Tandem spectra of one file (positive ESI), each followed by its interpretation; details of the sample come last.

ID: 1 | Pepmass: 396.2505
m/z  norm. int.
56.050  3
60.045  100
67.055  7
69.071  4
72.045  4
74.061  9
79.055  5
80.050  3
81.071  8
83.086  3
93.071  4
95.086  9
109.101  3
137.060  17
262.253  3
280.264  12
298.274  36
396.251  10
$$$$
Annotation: A weak lead: SPBP 18:1;O3, C18H38NO6P, [M+H]+. Confidence 0.52. CE 27.5.
Peak assignments: 60.045 C2H6NO+; 67.055 C5H7+; 69.071 C5H9+; 72.045 C3H6NO+; 74.061 C3H8NO+; 79.055 C6H7+; 81.071 C6H9+; 95.086 C7H11+; 137.060 C8H9O2+; 298.274 C18H36NO2+ loss of H3PO4; 396.251 C18H39NO6P+ (precursor)

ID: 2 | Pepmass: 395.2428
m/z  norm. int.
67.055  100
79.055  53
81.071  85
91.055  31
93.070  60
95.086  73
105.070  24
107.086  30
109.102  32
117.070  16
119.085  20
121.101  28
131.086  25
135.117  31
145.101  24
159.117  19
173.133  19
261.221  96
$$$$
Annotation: Fragments with one fitting formula: 173.133 C13H17+, 159.117 C12H15+, 145.101 C11H13+, 135.117 C10H15+, 131.086 C10H11+, 121.101 C9H13+, 119.085 C9H11+, 117.070 C9H9+, 109.102 C8H13+, 107.086 C8H11+, 105.070 C8H9+, 95.086 C7H11+, 93.070 C7H9+, 91.055 C7H7+. Often a marker: 91.055 (benzyl or tropylium); isomers are possible. CE 27.5.

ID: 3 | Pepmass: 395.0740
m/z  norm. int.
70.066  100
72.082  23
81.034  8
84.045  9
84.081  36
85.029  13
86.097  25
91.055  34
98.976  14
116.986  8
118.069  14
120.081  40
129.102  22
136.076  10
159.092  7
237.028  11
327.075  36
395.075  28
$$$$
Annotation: Fragments with one fitting formula: 159.092 C10H11N2+, 136.076 C8H10NO+, 129.102 C6H13N2O+, 120.081 C8H10N+, 91.055 C7H7+, 86.097 C5H12N+, 85.029 C4H5O2+, 84.081 C5H10N+, 84.045 C4H6NO+. Often a marker: 120.081 (phenylalanine immonium), 91.055 (benzyl or tropylium), 86.097 (leucine or isoleucine immonium); isomers are possible. CE 27.5.

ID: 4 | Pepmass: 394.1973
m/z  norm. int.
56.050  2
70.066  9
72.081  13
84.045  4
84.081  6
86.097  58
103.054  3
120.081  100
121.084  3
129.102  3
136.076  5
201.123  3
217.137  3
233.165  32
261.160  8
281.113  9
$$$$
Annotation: Tentatively Ile-Phe-Asp, CCC(C)C(N)C(=O)NC(Cc1ccccc1)C(=O)NC(CC(=O)O)C(=O)O or a related isomer (C19H27N3O6, [M+H]+). Class: Carboxylic acids and derivatives. Confidence 0.51. CE 27.5.
Peak assignments: 70.066 C4H8N+; 72.081 C4H10N+; 84.081 C5H10N+; 86.097 C5H12N+; 120.081 C8H10N+; 136.076 C8H10NO+; 233.165 C14H21N2O+ loss of C5H7NO5; 261.160 C15H21N2O2+ loss of C4H7NO4; 281.113 C13H17N2O5+ loss of C6H11NO
Chance of each structure for C19H27N3O6 [M+H]+: 51% Ile-Phe-Asp, CCC(C)C(N)C(=O)NC(Cc1ccccc1)C(=O)NC(CC(=O)O)C(=O)O; 9% Leu-Phe-Asp, CC(C)CC(N)C(=O)NC(Cc1ccccc1)C(=O)NC(CC(=O)O)C(=O)O; 40% not listed

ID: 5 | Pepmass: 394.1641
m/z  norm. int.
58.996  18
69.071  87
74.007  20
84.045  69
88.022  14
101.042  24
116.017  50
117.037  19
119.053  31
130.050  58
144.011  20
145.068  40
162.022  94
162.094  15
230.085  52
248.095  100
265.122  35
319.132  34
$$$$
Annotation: Tentatively NC(CCC(=O)NC(CSCCCCCO)C(=O)NCC(=O)O)C(=O)O or a related isomer (C15H27N3O7S, [M+H]+). Class: Carboxylic acids and derivatives. Confidence 0.51. CE 27.5.
Peak assignments: 58.996 C2H3S+; 69.071 C5H9+; 74.007 C2H4NS+; 84.045 C4H6NO+; 88.022 C3H6NS+; 101.042 C5H9S+; 116.017 C4H6NOS+; 117.037 C5H9OS+; 119.053 C5H11OS+; 130.050 C5H8NO3+; 144.011 C5H6NO2S+; 145.068 C7H13OS+; 162.022 C5H8NO3S+; 162.094 C7H16NOS+; 230.085 C10H16NO3S+ loss of C5H12N2O4; 248.095 C10H18NO4S+ loss of C5H10N2O3; 265.122 C10H21N2O4S+ loss of C5H7NO3; 319.132 C13H23N2O5S+ loss of C2H5NO2
Chance of each structure for C15H27N3O7S [M+H]+: 11% NC(CCC(=O)NC(CSCCCCCO)C(=O)NCC(=O)O)C(=O)O; 6% CCCC(O)CSCC(NC(=O)CCC(N)C(=O)O)C(=O)NCC(=O)O; 83% not listed

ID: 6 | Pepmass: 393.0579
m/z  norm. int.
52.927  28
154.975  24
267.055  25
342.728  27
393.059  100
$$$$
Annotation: Reads as inorganic or metal-containing ion. Confidence 0.65. CE 27.5.

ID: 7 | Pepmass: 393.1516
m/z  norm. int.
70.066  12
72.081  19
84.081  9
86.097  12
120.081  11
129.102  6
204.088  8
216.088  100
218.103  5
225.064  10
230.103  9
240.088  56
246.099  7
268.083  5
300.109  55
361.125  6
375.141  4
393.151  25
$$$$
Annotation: Tentatively COC(=O)NC(C(=O)OC)C(O)Cc1c(C)nc2n(C)c3nc[nH]c3c(=O)n12 (C16H20N6O6, [M+H]+). Class: Carboxylic acids and derivatives. Confidence 0.63. CE 27.5.
Peak assignments: 70.066 C4H8N+; 72.081 C4H10N+; 84.081 C5H10N+; 86.097 C5H12N+; 120.081 C8H10N+; 129.102 C6H13N2O+; 216.088 C10H10N5O+ loss of C6H11NO5; 246.099 C11H12N5O2+ loss of C5H9NO4; 300.109 C14H14N5O3+ loss of C2H7NO3; 361.125 C15H17N6O5+ loss of CH4O; 375.141 C16H19N6O5+ loss of H2O; 393.151 C16H21N6O6+ (precursor)
Chance of each structure for C16H20N6O6 [M+H]+: 63% COC(=O)NC(C(=O)OC)C(O)Cc1c(C)nc2n(C)c3nc[nH]c3c(=O)n12; 3% COC(=O)NC(CC(O)c1c(C)nc2n(C)c3nc[nH]c3c(=O)n12)C(=O)OC (in silico); 34% not listed

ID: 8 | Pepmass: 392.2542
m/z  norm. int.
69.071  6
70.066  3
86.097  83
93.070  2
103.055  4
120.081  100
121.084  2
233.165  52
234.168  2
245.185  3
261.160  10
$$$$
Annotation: Tentatively Phe-Leu-Ile, CCC(C)C(NC(=O)C(CC(C)C)NC(=O)C(N)Cc1ccccc1)C(=O)O or a related isomer (C21H33N3O4, [M+H]+). Class: Polypeptides. Confidence 0.52. CE 27.5.
Peak assignments: 69.071 C5H9+; 86.097 C5H12N+; 120.081 C8H10N+; 233.165 C14H21N2O+ loss of C7H13NO3; 261.160 C15H21N2O2+ loss of C6H13NO2

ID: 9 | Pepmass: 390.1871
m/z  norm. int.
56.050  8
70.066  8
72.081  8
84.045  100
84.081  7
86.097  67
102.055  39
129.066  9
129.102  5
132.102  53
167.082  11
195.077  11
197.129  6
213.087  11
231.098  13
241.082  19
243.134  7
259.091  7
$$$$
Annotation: Tentatively Glu-Glu-Leu, CC(C)CC(NC(=O)C(CCC(=O)O)NC(=O)C(N)CCC(=O)O)C(=O)O or a related isomer (C16H27N3O8, [M+H]+). Class: Polypeptides. Confidence 0.52. CE 27.5.
Peak assignments: 56.050 C3H6N+; 70.066 C4H8N+; 72.081 C4H10N+; 84.045 C4H6NO+; 84.081 C5H10N+; 86.097 C5H12N+; 102.055 C4H8NO2+; 129.066 C5H9N2O2+; 129.102 C6H13N2O+; 132.102 C6H14NO2+; 167.082 C8H11N2O2+; 195.077 C9H11N2O3+ loss of C7H17NO5; 197.129 C10H17N2O2+ loss of C6H11NO6; 213.087 C9H13N2O4+ loss of C7H15NO4; 231.098 C9H15N2O5+ loss of C7H13NO3; 241.082 C10H13N2O5+ loss of C6H15NO3; 243.134 C11H19N2O4+ loss of C5H9NO4
Chance of each structure for C16H27N3O8 [M+H]+: 30% Glu-Glu-Leu, CC(C)CC(NC(=O)C(CCC(=O)O)NC(=O)C(N)CCC(=O)O)C(=O)O; 5% Glu-Glu-Ile, CCC(C)C(NC(=O)C(CCC(=O)O)NC(=O)C(N)CCC(=O)O)C(=O)O; 65% not listed

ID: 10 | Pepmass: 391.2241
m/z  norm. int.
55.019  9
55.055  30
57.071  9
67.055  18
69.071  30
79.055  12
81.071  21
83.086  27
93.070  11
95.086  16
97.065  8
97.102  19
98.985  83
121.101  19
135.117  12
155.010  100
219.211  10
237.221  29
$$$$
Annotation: Tentative composition C19H36O6P+. Confidence 0.56. CE 27.5.
Peak assignments: 55.019 C3H3O+; 55.055 C4H7+; 57.071 C4H9+; 67.055 C5H7+; 69.071 C5H9+; 79.055 C6H7+; 81.071 C6H9+; 83.086 C6H11+; 93.070 C7H9+; 95.086 C7H11+; 97.065 C6H9O+; 97.102 C7H13+; 98.985 H4O4P+; 121.101 C9H13+; 135.117 C10H15+; 155.010 C3H8O5P+; 219.211 C16H27+ loss of C3H9O6P; 237.221 C16H29O+ loss of C3H7O5P

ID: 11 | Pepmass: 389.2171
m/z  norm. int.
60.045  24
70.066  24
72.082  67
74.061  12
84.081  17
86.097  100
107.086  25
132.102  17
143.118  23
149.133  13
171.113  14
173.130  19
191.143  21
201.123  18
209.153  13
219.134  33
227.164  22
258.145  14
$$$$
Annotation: Losses from the precursor: C6H10O5 to 227.164, C6H12O6 to 209.153. Fragments with one fitting formula: 171.113 C8H15N2O2+, 149.133 C11H17+, 143.118 C7H15N2O+, 132.102 C6H14NO2+, 107.086 C8H11+, 86.097 C5H12N+. Often a marker: 86.097 (leucine or isoleucine immonium); isomers are possible. CE 27.5.

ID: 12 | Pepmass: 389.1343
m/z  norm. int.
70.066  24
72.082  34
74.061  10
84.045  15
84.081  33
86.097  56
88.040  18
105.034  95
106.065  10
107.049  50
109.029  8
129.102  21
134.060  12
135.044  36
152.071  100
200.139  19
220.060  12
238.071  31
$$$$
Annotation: Tentative formulas, best first: C19H21N2O7+, score 0.66. Top candidate: [M+H]+ of C19H20N2O7. Assuming C19H21N2O7+: assigned ions: 238.071 C11H12NO5+, 220.060 C11H10NO4+, 152.071 C8H10NO2+, 135.044 C8H7O2+, 134.060 C8H8NO+, 129.102 C6H13N2O+, 109.029 C6H5O2+, 107.049 C7H7O+, 106.065 C7H8N+, 105.034 C7H5O+, 88.040 C3H6NO2+, 86.097 C5H12N+, 84.081 C5H10N+, 84.045 C4H6NO+, 74.061 C3H8NO+, 72.082 C4H10N+, 70.066 C4H8N+. CE 27.5.

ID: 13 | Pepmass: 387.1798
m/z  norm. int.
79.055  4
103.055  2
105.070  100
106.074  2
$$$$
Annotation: Tentatively Cc1ccc(C2OC3COC(c4ccc(C)cc4)OC3C(C(O)CO)O2)cc1 (C22H26O6, [M+H]+). Confidence 0.59. CE 27.5.
Peak assignments: 79.055 C6H7+; 105.070 C8H9+
Chance of each structure for C22H26O6 [M+H]+: 59% Cc1ccc(C2OC3COC(c4ccc(C)cc4)OC3C(C(O)CO)O2)cc1; 41% not listed

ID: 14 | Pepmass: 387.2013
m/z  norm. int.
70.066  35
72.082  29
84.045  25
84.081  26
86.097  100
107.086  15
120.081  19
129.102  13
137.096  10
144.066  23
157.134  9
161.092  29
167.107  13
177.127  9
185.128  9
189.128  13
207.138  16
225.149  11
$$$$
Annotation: Losses from the precursor: C6H10O5 to 225.149, C6H12O6 to 207.138. Fragments with one fitting formula: 161.092 C6H13N2O3+, 157.134 C8H17N2O+, 144.066 C6H10NO3+, 137.096 C9H13O+, 129.102 C6H13N2O+, 120.081 C8H10N+, 107.086 C8H11+, 86.097 C5H12N+. Often a marker: 120.081 (phenylalanine immonium), 86.097 (leucine or isoleucine immonium); isomers are possible. CE 27.5.

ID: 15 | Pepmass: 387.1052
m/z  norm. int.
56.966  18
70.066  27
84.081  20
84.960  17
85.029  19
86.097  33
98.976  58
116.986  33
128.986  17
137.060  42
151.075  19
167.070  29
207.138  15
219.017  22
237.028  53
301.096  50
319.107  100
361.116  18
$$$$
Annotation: Likely calcium adduct ion: CaC12H24N2O8Na+. Confidence 0.60. CE 27.5.

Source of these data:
Species named by the depositors: Portulaca oleracea
Acquired on: Q Exactive
Title: Reference metabolome of Portulaca oleracea, several tissues, redundant spectra removed
